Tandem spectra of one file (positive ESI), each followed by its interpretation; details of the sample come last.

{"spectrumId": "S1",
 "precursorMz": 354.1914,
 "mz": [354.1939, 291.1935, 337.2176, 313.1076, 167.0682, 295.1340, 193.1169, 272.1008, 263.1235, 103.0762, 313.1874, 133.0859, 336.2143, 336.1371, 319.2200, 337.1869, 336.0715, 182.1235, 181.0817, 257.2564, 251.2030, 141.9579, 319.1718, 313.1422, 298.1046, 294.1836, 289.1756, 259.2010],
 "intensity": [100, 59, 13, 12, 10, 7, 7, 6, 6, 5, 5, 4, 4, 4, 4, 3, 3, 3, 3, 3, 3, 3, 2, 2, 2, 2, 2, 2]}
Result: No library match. Tentative formulas, best first: C18H28NO6+, score 0.12. Low-mass fragments fit 133.0859 C6H13O3+, 103.0762 C5H11O2+. RT 8.0 min.

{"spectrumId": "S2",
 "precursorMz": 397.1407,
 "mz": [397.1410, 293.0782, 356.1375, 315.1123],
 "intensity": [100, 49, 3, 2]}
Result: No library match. Tentative formulas, best first: C19H26O7P+, score 0.80; C24H22NaO4+, score 0.13. If right, neutral C19H25O7P, [M+H]+. RT 8.3 min.

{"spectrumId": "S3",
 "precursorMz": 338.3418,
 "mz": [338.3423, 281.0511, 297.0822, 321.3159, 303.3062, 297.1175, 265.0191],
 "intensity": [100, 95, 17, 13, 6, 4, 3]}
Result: Ion formula probably C22H44NO+. The call may need more than this one scan. RT 7.8 min.

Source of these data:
Organism: Escherichia coli
Mass spectrometer: TripleTOF 6600
Strain: W3110
Time: 5 h (logarithmic phase)
Data set: Multi-omics of E coli W3110 microbeMASST submission
Tags: Lipidome, Metabolome, Growth phase, E. coli W3110
